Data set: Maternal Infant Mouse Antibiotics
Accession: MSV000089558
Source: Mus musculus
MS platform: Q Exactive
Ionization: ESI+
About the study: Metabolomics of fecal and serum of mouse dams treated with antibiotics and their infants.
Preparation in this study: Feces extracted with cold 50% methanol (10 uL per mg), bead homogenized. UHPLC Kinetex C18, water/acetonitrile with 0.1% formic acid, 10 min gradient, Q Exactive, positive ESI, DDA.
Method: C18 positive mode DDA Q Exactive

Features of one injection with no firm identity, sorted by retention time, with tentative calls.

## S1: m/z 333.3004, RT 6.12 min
57.0704 36 C4H9+
58.0738 2
69.0703 2
71.0859 32 C5H11+
85.1014 22 C6H13+
89.0599 100
90.0632 5
91.0543 4 C7H7+
107.0703 5 C4H11O3+
133.0861 17
149.0599 8
150.0633 8
151.0967 46 C6H15O4+ loss of C13H26
152.0998 3
Call: Tentatively 2-[2-(2-tridecoxyethoxy)ethoxy]ethanol, CCCCCCCCCCCCCOCCOCCOCCO or a related isomer (C19H40O4, [M+H]+). Class: Organooxygen compounds. Estimated probability 0.65.
Structure candidates for C19H40O4 [M+H]+, most likely first: 2-[2-(2-tridecoxyethoxy)ethoxy]ethanol, CCCCCCCCCCCCCOCCOCCOCCO: 0.65 | 2-[2-[2-(11-methyldodecoxy)ethoxy]ethoxy]ethanol, CC(C)CCCCCCCCCCOCCOCCOCCO: 0.04 | not listed: 0.31

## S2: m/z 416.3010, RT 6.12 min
57.0704 6 C4H9+
81.0701 5 C6H9+
109.0650 5 C7H9O+
119.0859 5 C9H11+
123.0804 5 C8H11O+
139.0753 5 C8H11O2+
153.0548 100 C8H9O3+
154.0583 9
167.0701 6 C9H11O3+
169.0862 5 C9H13O3+
171.0653 15 C8H11O4+
181.0494 12 C9H9O4+
185.0809 7 C9H13O4+
195.0653 5 C10H11O4+
213.0759 31 C10H13O5+
214.0796 5
227.1283 18 C12H19O4+ loss of C10H23NO2
268.1332 4
Call: C22H42NO6+; most likely C22H38O6 as [M+NH4]+. No structure assigned. This scan alone may not settle the call. Estimated probability 0.82.

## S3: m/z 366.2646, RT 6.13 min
57.0704 14 C4H9+
71.0860 18 C5H11+
121.1013 27 C9H13+
134.0965 12 C9H12N+
149.0965 11 C10H13O+
164.1437 11 C11H18N+
166.1231 13 C10H16NO+
167.1069 16 C10H15O2+ loss of C11H21NO2
173.0963 65 C12H13O+ loss of C9H23NO3
176.1071 14 C11H14NO+ loss of C10H22O3
191.1545 14
194.1177 76 C11H16NO2+ loss of C10H20O2
195.1212 9
201.0912 100 C13H13O2+ loss of C8H23NO2
202.0945 19
212.1282 60 C11H18NO3+ loss of C10H18O
213.1318 13
237.1600 19
Call: C21H36NO4+; most likely C21H35NO4 as [M+H]+. No structure assigned. Estimated probability 0.82.

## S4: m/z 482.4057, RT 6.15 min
57.0704 8 C4H9+
71.0859 6 C5H11+
85.1014 4 C6H13+
87.0442 3
89.0599 100
90.0632 4
133.0861 54
134.0894 3
163.1118 4
177.1125 14
190.1229 10 C12H16NO+
195.1228 3
236.1284 6
239.1497 3
262.1076 9
280.1183 3
283.1754 40 C12H27O7+ loss of C13H29N
284.1792 5
Call: C25H56NO7+; most likely C25H52O7 as [M+NH4]+. No structure assigned. Class: Organooxygen compounds. Estimated probability 0.85.
Structure candidates for C25H52O7 [M+NH4]+, most likely first: CCCCCCCCCCCCCOCCOCCOCCOCCOCCOCCO: 0.27 | CCCCCCCCCCCC(C)OCCOCCOCCOCCOCCOCCO (in silico): 0.08 | not listed: 0.65

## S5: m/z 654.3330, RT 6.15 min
57.0704 100 C4H9+
83.0493 39 C5H7O+
91.0543 18 C7H7+
91.8908 16
109.1014 8 C8H13+
133.1014 10 C10H13+
141.0702 7 C11H9+
147.1171 88 C11H15+
148.1201 12
227.0467 8 C10H12O4P+
239.0469 18 C11H12O4P+
259.1699 17 C17H23O2+
337.0239 93 C11H15O8P2+
338.0267 10
393.0872 39 C15H23O8P2+
525.1799 16 C25H35O8P2+ loss of C8H19N
581.2418 21 C29H43O8P2+ loss of C4H11N
582.2505 7
Call: C33H54NO8P2+; most likely C33H50O8P2 as [M+NH4]+. No structure assigned. Estimated probability 0.75.
Structure candidates for C33H50O8P2 [M+NH4]+, most likely first: CC(C)(C)c1ccc(OP2(=O)OCC3(CO2)COP(=O)(Oc2ccc(C(C)(C)C)cc2C(C)(C)C)OC3)c(C(C)(C)C)c1: 0.39 | not listed: 0.61

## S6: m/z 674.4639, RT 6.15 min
83.0494 11 C5H7O+
91.8917 3
101.0598 4 C5H9O2+
107.0492 17 C7H7O+ hydroxybenzyl
149.0600 13 C9H9O2+
161.0810 6 C7H13O4+
163.1119 28 C11H15O+
184.0735 7
219.1746 17 C15H23O+ (*Cc1cc(C(C)(C)C)c(O)c(C(C)(C)C)c1)
267.1230 100 C14H19O5+
268.1265 14
323.1856 77 C18H27O5+
324.1894 11
415.1757 13
433.1853 7 C23H29O8+
471.2375 9
489.2485 4
527.2997 5
Call: [M+NH4]+ of C39H60O8, probably CC(C)(C)c1cc(CCC(=O)OCC(CO)(CO)COC(=O)CCc2cc(C(C)(C)C)c(O)c(C(C)(C)C)c2)cc(C(C)(C)C)c1O. Class: Benzene and substituted derivatives. Estimated probability 0.75.
Structure candidates for C39H60O8 [M+NH4]+, most likely first: CC(C)(C)c1cc(CCC(=O)OCC(CO)(CO)COC(=O)CCc2cc(C(C)(C)C)c(O)c(C(C)(C)C)c2)cc(C(C)(C)C)c1O: 0.75 | not listed: 0.25

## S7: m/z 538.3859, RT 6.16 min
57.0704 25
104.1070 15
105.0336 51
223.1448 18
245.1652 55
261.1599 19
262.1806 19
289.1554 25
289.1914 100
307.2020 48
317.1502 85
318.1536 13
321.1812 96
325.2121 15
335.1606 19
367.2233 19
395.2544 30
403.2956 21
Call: Small ions: 104.1070 C5H14NO+, 57.0704 C4H9+. Candidate ion formulas, none certain: C29H52N3O6+ (84% of fragment height).

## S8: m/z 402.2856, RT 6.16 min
57.0704 10 C4H9+
71.0859 9 C5H11+
107.0857 14 C8H11+
109.0650 67 C7H9O+
135.0806 19 C9H11O+
137.0600 11 C8H9O2+
137.0963 21 C9H13O+
153.0549 10 C8H9O3+
163.0755 15 C10H11O2+
167.1069 10 C10H15O2+
181.0497 100 C9H9O4+
181.0861 22 C10H13O3+
199.0602 13 C9H11O5+
209.0811 87 C11H13O4+ loss of C10H27NO2
210.0844 10
241.1073 15
255.1230 22
311.1857 11
Call: C21H40NO6+; most likely C21H36O6 as [M+NH4]+. No structure assigned. This scan alone may not settle the call. Estimated probability 0.82.
Structure candidates for C21H36O6 [M+NH4]+, most likely first: tributyl cyclohexane-1,2,4-tricarboxylate, CCCCOC(=O)C1CCC(C(=O)OCCCC)C(C(=O)OCCCC)C1: 0.18 | tributyl cyclohexane-1,2,3-tricarboxylate, CCCCOC(=O)C1CCCC(C(=O)OCCCC)C1C(=O)OCCCC: 0.11 | tributyl cyclohexane-1,3,5-tricarboxylate, CCCCOC(=O)C1CC(C(=O)OCCCC)CC(C(=O)OCCCC)C1: 0.09 | tris(2-methylpropyl) cyclohexane-1,2,3-tricarboxylate, CC(C)COC(=O)C1CCCC(C(=O)OCC(C)C)C1C(=O)OCC(C)C: 0.07 | tris(2-methylpropyl) cyclohexane-1,3,5-tricarboxylate, CC(C)COC(=O)C1CC(C(=O)OCC(C)C)CC(C(=O)OCC(C)C)C1: 0.05 | not listed: 0.50

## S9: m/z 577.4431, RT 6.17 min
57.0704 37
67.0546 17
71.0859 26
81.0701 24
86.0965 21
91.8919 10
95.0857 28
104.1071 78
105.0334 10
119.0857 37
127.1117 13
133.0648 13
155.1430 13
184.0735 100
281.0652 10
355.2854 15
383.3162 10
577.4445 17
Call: Small ions: 155.1430 C10H19O+, 127.1117 C8H15O+, 119.0857 C9H11+, 104.1071 C5H14NO+, 95.0857 C7H11+, 86.0965 C5H12N+, 81.0701 C6H9+, 71.0859 C5H11+, 67.0546 C5H7+, 57.0704 C4H9+. Commonly read as 104.1071 (choline), though other structures fit.

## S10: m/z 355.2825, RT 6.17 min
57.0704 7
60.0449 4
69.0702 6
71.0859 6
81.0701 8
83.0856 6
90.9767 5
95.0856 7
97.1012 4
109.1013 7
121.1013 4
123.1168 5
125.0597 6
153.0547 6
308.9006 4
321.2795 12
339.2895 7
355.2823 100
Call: Small ions: 153.0547 C8H9O3+, 125.0597 C7H9O2+, 123.1168 C9H15+, 121.1013 C9H13+, 109.1013 C8H13+, 97.1012 C7H13+, 95.0856 C7H11+, 83.0856 C6H11+, 81.0701 C6H9+, 71.0859 C5H11+, 69.0702 C5H9+, 60.0449 C2H6NO+, 57.0704 C4H9+.

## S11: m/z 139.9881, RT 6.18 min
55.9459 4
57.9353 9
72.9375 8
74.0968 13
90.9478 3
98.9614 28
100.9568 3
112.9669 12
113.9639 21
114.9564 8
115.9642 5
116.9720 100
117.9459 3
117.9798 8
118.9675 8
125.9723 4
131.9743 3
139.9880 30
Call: Reads as inorganic or metal-containing ion. Estimated probability 0.80.

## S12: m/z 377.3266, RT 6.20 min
57.0704 28 C4H9+
71.0859 10 C5H11+
81.0701 7 C6H9+
85.1013 12 C6H13+
89.0599 100
90.9767 14
91.8919 9
102.0914 11
107.0705 11 C4H11O3+
123.1169 11 C9H15+
129.0183 7
133.0861 47
151.0967 15 C6H15O4+
184.8891 16
185.0964 8
195.1229 39 C8H19O5+ loss of C13H26
213.0911 14
248.0919 8
Call: Tentatively 2-[2-[2-(2-tridecoxyethoxy)ethoxy]ethoxy]ethanol, CCCCCCCCCCCCCOCCOCCOCCOCCO or a related isomer (C21H44O5, [M+H]+). Class: Organooxygen compounds. Estimated probability 0.53.
Structure candidates for C21H44O5 [M+H]+, most likely first: 2-[2-[2-(2-tridecoxyethoxy)ethoxy]ethoxy]ethanol, CCCCCCCCCCCCCOCCOCCOCCOCCO: 0.53 | not listed: 0.47

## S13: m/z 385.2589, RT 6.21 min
57.0704 10 C4H9+
107.0856 13 C8H11+
109.0649 77 C7H9O+
135.0806 17 C9H11O+
137.0598 12 C8H9O2+
137.0963 15 C9H13O+
153.0547 14 C8H9O3+
163.0756 10 C10H11O2+
167.1068 13 C10H15O2+
181.0497 100 C9H9O4+
181.0859 13 C10H13O3+
182.0531 11
194.1177 35
195.1210 35
199.0603 11 C9H11O5+ loss of C12H26O
209.0810 47 C11H13O4+ loss of C10H24O2
212.1281 13
213.1317 16
Call: Best ion formula, uncertain: C21H37O6+. Estimated probability 0.53.

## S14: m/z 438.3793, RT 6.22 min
57.0705 16 C4H9+
71.0859 15 C5H11+
73.0651 2
85.1014 9 C6H13+
87.0442 2
89.0598 100
90.0632 5
133.0861 63
134.0893 4
151.0966 6 C6H15O4+
177.1124 7
195.1228 3
239.1492 48 C10H23O6+ loss of C13H29N
240.1529 6
421.3529 5 C23H49O6+ loss of NH3
Call: C23H52NO6+; most likely C23H48O6 as [M+NH4]+. No structure assigned. Class: Organooxygen compounds. Estimated probability 0.89.
Structure candidates for C23H48O6 [M+NH4]+, most likely first: 2-[2-[2-[2-(2-tridecoxyethoxy)ethoxy]ethoxy]ethoxy]ethanol, CCCCCCCCCCCCCOCCOCCOCCOCCOCCO: 0.13 | CCCCCCCCCCCC(C)OCCOCCOCCOCCOCCO (in silico): 0.08 | CCCCCCCC(CCCCC)OCCOCCOCCOCCOCCO: 0.03 | not listed: 0.76

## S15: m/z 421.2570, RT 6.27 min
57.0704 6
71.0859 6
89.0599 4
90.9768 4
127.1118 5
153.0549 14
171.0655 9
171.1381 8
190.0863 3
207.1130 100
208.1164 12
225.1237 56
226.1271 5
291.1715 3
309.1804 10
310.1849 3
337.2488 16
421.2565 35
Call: Best ion formula, uncertain: C22H38NaO6+. Another ion of the same compound would help confirm this.

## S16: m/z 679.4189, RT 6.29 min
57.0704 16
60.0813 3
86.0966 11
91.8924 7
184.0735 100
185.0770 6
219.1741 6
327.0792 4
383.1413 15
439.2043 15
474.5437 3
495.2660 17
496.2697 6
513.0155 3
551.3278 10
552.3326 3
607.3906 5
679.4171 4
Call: Small ions: 86.0966 C5H12N+, 57.0704 C4H9+.

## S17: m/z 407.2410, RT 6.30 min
57.0704 3 C4H9+
71.0859 3 C5H11+
81.0700 2
85.0649 3 C5H9O+
85.1013 2
89.0599 20
90.9767 3
91.8912 2
99.0805 2
105.0336 64 C7H5O+
106.0370 10
107.0704 2
133.0861 11
149.0235 2
195.1229 17 C8H19O5+
295.1165 5 C13H20NaO6+ loss of C8H16
391.3417 2
407.2408 100 precursor
Call: C21H36NaO6+; most likely C21H36O6 as [M+Na]+. No structure assigned. Another ion of the same compound would help confirm this. Estimated probability 0.78.

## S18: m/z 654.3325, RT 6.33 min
57.0704 100 C4H9+
83.0493 28 C5H7O+
91.0543 10 C7H7+
133.1012 6 C10H13+
141.0701 7 C11H9+
147.1170 77 C11H15+
148.1204 9
239.0470 14 C11H12O4P+
259.1697 9 C17H23O2+
337.0240 83 C11H15O8P2+
338.0273 8
393.0863 28 C15H23O8P2+
469.1180 7 C21H27O8P2+ loss of C12H27N
525.1807 19 C25H35O8P2+ loss of C8H19N
526.1835 8
581.2434 26 C29H43O8P2+ loss of C4H11N
582.2460 8
637.3062 14 C33H51O8P2+ loss of NH3
Call: C33H54NO8P2+; most likely C33H50O8P2 as [M+NH4]+. No structure assigned. Estimated probability 0.76.
Structure candidates for C33H50O8P2 [M+NH4]+, most likely first: CC(C)(C)c1ccc(OP2(=O)OCC3(CO2)COP(=O)(Oc2ccc(C(C)(C)C)cc2C(C)(C)C)OC3)c(C(C)(C)C)c1: 0.39 | not listed: 0.61

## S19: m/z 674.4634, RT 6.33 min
71.0494 3
83.0493 15 C5H7O+
101.0597 7 C5H9O2+
107.0492 18 C7H7O+ hydroxybenzyl
149.0599 15 C9H9O2+
159.0805 3
161.0810 8 C7H13O4+
163.1119 32 C11H15O+
219.1745 19 C15H23O+ (*Cc1cc(C(C)(C)C)c(O)c(C(C)(C)C)c1)
267.1230 100 C14H19O5+
268.1262 14
323.1856 75 C18H27O5+
324.1887 14
415.1754 14
416.1796 4
433.1855 8 C23H29O8+
471.2383 6
527.3007 4
Call: [M+NH4]+ of C39H60O8, probably CC(C)(C)c1cc(CCC(=O)OCC(CO)(CO)COC(=O)CCc2cc(C(C)(C)C)c(O)c(C(C)(C)C)c2)cc(C(C)(C)C)c1O. Class: Benzene and substituted derivatives. Estimated probability 0.75.
Structure candidates for C39H60O8 [M+NH4]+, most likely first: CC(C)(C)c1cc(CCC(=O)OCC(CO)(CO)COC(=O)CCc2cc(C(C)(C)C)c(O)c(C(C)(C)C)c2)cc(C(C)(C)C)c1O: 0.75 | not listed: 0.25

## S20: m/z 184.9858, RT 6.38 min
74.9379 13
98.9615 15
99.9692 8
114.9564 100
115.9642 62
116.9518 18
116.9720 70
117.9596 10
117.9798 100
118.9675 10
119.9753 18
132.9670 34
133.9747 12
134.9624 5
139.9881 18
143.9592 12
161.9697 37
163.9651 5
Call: Reads as inorganic or metal-containing ion. Estimated probability 0.80.

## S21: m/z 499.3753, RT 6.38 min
57.0704 5 C4H9+
71.0859 6 C5H11+
87.0441 4 C4H7O2+
107.0493 5 C7H7O+
162.1282 4
163.1121 12 C11H15O+
180.1385 4
181.1226 20 C11H17O2+
190.1229 19 C12H16NO+
208.1336 24 C12H18NO2+
209.1366 3
218.1183 7 C13H16NO2+
236.1284 100 C13H18NO3+
237.1317 14
253.1267 3
254.1390 78 C13H20NO4+
255.1417 13
310.2016 17 C17H28NO4+ loss of C10H23NO2
Call: Best ion formula, uncertain: C27H51N2O6+. Estimated probability 0.61.

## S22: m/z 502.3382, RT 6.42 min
57.0704 7 C4H9+
71.0858 4 C5H11+
91.8919 5
133.0649 14 C9H9O+
135.0806 4 C9H11O+
151.0755 24 C9H11O2+
161.0598 7 C10H9O2+
169.0861 6 C9H13O3+
179.0704 42 C10H11O3+
197.0809 100 C10H13O4+
198.0844 8
203.1070 13 C13H15O2+
239.0916 16 C12H15O5+
249.1127 4 C14H17O4+
253.1437 14 C14H21O4+
263.1280 10 C15H19O4+
271.1540 4 C14H23O5+
309.1332 9
Call: Best ion formula, uncertain: C26H48NO8+. Estimated probability 0.56.

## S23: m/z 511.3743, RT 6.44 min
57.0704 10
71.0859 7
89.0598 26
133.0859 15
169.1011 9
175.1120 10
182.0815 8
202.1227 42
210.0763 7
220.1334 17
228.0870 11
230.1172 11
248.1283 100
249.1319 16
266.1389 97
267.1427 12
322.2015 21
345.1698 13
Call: Candidate ion formulas, none certain: C28H51N2O6+ (81% of fragment height). Assuming C28H51N2O6+: fragment formulas: 322.2015 C18H28NO4+, 266.1389 C14H20NO4+, 248.1283 C14H18NO3+, 230.1172 C14H16NO2+, 228.0870 C10H14NO5+, 220.1334 C13H18NO2+, 210.0763 C10H12NO4+, 202.1227 C13H16NO+, 182.0815 C9H12NO3+, 175.1120 C12H15O+, 169.1011 C13H13+, 71.0859 C5H11+, 57.0704 C4H9+.

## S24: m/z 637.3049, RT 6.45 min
55.0548 6 C4H7+
57.0704 100 C4H9+
83.0493 49 C5H7O+
91.0543 15 C7H7+
91.8918 15
95.0858 6 C7H11+
109.1015 8 C8H13+
141.0700 19 C11H9+
147.1170 75 C11H15+
148.1202 8
159.0804 6 C11H11O+
175.0152 8 C6H8O4P+
227.0472 9 C10H12O4P+
239.0469 12 C11H12O4P+
337.0237 80 C11H15O8P2+
393.0865 34 C15H23O8P2+
525.1807 16 C25H35O8P2+ loss of C8H16
581.2427 11 C29H43O8P2+ loss of C4H8
Call: Best ion formula, uncertain: C33H51O8P2+. Estimated probability 0.66.
Structure candidates for C33H50O8P2 [M+H]+, most likely first: CC(C)(C)c1ccc(OP2(=O)OCC3(CO2)COP(=O)(Oc2ccc(C(C)(C)C)cc2C(C)(C)C)OC3)c(C(C)(C)C)c1: 0.49 | not listed: 0.51

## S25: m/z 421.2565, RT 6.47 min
57.0704 12 C4H9+
71.0858 7 C5H11+
87.0441 7 C4H7O2+
89.0598 8
99.0441 7 C5H7O2+
109.1014 5 C8H13+
125.0598 6 C7H9O2+
127.0392 4 C6H7O3+
127.1119 12 C8H15O+
149.0238 6 C8H5O3+
153.0547 43 C8H9O3+
171.0654 25 C8H11O4+
171.1381 26 C10H19O2+
172.1415 9
195.1230 7 C8H19O5+
227.1277 4 C12H19O4+ loss of C10H19NaO2
309.1309 11 C14H22NaO6+ loss of C8H16
421.2563 100 precursor
Call: C22H38NaO6+; most likely C22H38O6 as [M+Na]+. No structure assigned. This scan alone may not settle the call. Estimated probability 0.71.
